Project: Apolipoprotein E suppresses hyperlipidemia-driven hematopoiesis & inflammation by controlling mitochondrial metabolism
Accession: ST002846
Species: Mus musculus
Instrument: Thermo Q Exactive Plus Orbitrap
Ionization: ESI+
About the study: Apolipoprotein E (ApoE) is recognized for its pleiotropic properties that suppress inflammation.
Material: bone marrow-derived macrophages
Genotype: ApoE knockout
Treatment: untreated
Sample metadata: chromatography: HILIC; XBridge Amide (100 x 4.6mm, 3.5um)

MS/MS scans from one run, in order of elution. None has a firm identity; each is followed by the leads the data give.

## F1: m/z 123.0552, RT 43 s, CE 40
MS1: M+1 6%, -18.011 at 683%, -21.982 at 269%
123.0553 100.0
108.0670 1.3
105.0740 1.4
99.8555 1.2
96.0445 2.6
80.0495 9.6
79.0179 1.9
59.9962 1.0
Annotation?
[M+H]+ of C6H6N2O; a weak lead is Nicotinamide, NC(=O)c1cccnc1 or something close to it. Class: Pyridines and derivatives. Estimated probability 0.51.
Possible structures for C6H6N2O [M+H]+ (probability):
  Nicotinamide, NC(=O)c1cccnc1, p=44%
  Isonicotinamide, NC(=O)c1ccncc1, p=3%
  other, p=53%
Fragment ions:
  m/z 79.0179 C5H3O+ loss of CH4N2
  m/z 80.0495 C5H6N+ loss of HNCO
  m/z 96.0445 C5H6NO+ loss of HCN
  m/z 123.0553 precursor

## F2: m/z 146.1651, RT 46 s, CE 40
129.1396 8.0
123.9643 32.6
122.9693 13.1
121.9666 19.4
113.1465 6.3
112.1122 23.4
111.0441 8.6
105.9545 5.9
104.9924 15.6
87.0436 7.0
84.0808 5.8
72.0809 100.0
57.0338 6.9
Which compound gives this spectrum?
Ion formula probably C7H20N3+. The call may need more than this one scan. The spectrum may be mixed.

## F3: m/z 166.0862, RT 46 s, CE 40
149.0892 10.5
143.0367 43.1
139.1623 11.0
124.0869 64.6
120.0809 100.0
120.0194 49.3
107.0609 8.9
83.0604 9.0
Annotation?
The ion is C9H12NO2+. A better scan would help confirm this. The spectrum may be mixed.

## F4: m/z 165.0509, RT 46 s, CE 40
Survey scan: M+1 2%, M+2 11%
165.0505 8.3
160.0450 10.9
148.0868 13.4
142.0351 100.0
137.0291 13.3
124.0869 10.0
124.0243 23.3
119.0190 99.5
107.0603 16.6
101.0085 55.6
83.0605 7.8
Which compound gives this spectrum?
Reads as magnesium adduct ion (MgC6H9N2O2+). Estimated probability 0.94.

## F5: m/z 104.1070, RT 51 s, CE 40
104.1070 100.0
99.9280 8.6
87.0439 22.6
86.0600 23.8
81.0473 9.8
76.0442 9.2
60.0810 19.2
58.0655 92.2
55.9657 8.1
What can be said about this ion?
C5H14NO, seen as [M]+; assigned to Choline, C[N+](C)(C)CCO. Class: Organonitrogen compounds. A better scan would help confirm this. Estimated probability 0.91. The spectrum may be mixed.
Possible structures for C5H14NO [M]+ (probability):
  Choline, C[N+](C)(C)CCO, p=91%
  other, p=9%
Fragment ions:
  m/z 58.0655 C3H8N+ dimethyliminium
  m/z 60.0810 C3H10N+ protonated trimethylamine
  m/z 104.1070 precursor

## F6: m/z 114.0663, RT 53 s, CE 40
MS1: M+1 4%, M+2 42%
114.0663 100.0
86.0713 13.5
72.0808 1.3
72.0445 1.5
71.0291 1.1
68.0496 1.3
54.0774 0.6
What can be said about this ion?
Tentatively Creatinine, CN1CC(=O)NC1=N (C4H7N3O, [M+H]+). Estimated probability 0.63.
Possible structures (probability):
  Creatinine, CN1CC(=O)NC1=N as [M+H]+, p=63%
  Creatine, CN(CC(=O)O)C(=N)N as [M+H-H2O]+, p=3%
  other, p=34%
Fragment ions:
  m/z 72.0445 C3H6NO+ loss of CH2N2
  m/z 86.0713 C3H8N3+ loss of CO
  m/z 114.0663 precursor

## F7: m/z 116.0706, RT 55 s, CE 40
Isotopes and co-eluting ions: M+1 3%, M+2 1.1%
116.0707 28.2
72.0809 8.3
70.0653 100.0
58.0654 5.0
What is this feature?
Ion C5H10NO2+, likely [M+H]+ of C5H9NO2; structure open. Class: Carboxylic acids and derivatives. Estimated probability 0.77.
Possible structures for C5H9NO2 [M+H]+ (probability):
  Proline, O=C(O)C1CCCN1, p=36%
  Allylglycine, C=CCC(N)C(=O)O, p=4%
  other, p=60%
Fragment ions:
  m/z 58.0654 C3H8N+ loss of C2H2O2
  m/z 70.0653 C4H8N+ loss of CH2O2
  m/z 72.0809 C4H10N+ loss of CO2
  m/z 116.0707 precursor

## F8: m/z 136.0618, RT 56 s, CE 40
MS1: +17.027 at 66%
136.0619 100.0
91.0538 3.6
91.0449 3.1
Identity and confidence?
Ion formula probably C5H6N5+. A better scan would help confirm this.

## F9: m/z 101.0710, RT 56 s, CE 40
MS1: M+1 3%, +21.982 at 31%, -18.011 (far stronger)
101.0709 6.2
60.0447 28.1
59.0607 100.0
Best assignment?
Ion C4H9N2O+, likely [M+H]+ of C4H8N2O; structure open. A better scan would help confirm this. Estimated probability 0.91.
Possible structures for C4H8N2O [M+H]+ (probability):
  N-(methyliminomethyl)acetamide, CN=CNC(C)=O, p=7%
  N-(1-aminoethylidene)acetamide, CC(=O)N=C(C)N, p=5%
  other, p=88%
Fragment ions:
  m/z 59.0607 C2H7N2+ loss of C2H2O
  m/z 60.0447 C2H6NO+ loss of C2H3N
  m/z 101.0709 precursor

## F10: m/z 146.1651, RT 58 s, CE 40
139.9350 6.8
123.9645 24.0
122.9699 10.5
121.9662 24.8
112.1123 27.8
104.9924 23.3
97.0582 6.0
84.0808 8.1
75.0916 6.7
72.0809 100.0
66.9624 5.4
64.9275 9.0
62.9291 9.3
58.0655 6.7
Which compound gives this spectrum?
Ion formula probably C7H20N3+. The call may need more than this one scan. The spectrum may be mixed.

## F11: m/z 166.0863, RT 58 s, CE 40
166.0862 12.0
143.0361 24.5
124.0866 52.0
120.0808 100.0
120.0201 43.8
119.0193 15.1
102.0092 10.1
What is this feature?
Tentatively Phenylalanine, NC(Cc1ccccc1)C(=O)O (C9H11NO2, [M+H]+). Estimated probability 0.51. The spectrum may be mixed.
Possible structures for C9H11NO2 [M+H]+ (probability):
  Phenylalanine, NC(Cc1ccccc1)C(=O)O, p=51%
  phenyl-Alanine, CC(Nc1ccccc1)C(=O)O, p=4%
  other, p=45%
Fragment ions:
  m/z 120.0201 C7H4O2+•
  m/z 120.0808 C8H10N+ loss of CH2O2
  m/z 166.0862 precursor

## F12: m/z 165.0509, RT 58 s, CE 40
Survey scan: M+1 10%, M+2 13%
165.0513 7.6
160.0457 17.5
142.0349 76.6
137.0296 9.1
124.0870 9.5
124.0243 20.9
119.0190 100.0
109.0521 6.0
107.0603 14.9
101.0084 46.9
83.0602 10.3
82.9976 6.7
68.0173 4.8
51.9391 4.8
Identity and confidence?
Reads as magnesium adduct ion (MgC6H9N2O2+). Estimated probability 0.94.

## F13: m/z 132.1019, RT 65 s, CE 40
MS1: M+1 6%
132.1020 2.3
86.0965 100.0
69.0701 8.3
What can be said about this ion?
[M+H]+ of C6H13NO2; a weak lead is Isoleucine, CCC(C)C(N)C(=O)O or something close to it. Class: Carboxylic acids and derivatives. Estimated probability 0.53.
Possible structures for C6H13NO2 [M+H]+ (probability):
  Isoleucine, CCC(C)C(N)C(=O)O, p=32%
  Leucine, CC(C)CC(N)C(=O)O, p=9%
  Norleucine, CCCCC(N)C(=O)O, p=3%
  other, p=56%
Fragment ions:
  m/z 69.0701 C5H9+ loss of CH5NO2
  m/z 86.0965 C5H12N+ loss of CH2O2
  m/z 132.1020 precursor

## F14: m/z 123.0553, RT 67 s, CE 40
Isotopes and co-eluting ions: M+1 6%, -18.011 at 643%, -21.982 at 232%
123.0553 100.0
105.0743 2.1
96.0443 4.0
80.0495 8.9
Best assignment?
[M+H]+ of C6H6N2O; a weak lead is Nicotinamide, NC(=O)c1cccnc1 or something close to it. Class: Pyridines and derivatives. Estimated probability 0.53.
Possible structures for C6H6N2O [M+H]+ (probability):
  Nicotinamide, NC(=O)c1cccnc1, p=45%
  Isonicotinamide, NC(=O)c1ccncc1, p=3%
  other, p=52%
Fragment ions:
  m/z 80.0495 C5H6N+ loss of HNCO
  m/z 96.0443 C5H6NO+ loss of HCN
  m/z 123.0553 precursor

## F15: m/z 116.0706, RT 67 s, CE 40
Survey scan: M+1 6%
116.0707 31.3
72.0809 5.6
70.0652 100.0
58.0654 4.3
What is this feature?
Ion C5H10NO2+, likely [M+H]+ of C5H9NO2; structure open. Estimated probability 0.71.
Possible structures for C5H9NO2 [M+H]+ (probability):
  Proline, O=C(O)C1CCCN1, p=36%
  Allylglycine, C=CCC(N)C(=O)O, p=4%
  other, p=60%
Fragment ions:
  m/z 58.0654 C3H8N+ loss of C2H2O2
  m/z 70.0652 C4H8N+ loss of CH2O2
  m/z 72.0809 C4H10N+ loss of CO2
  m/z 116.0707 precursor
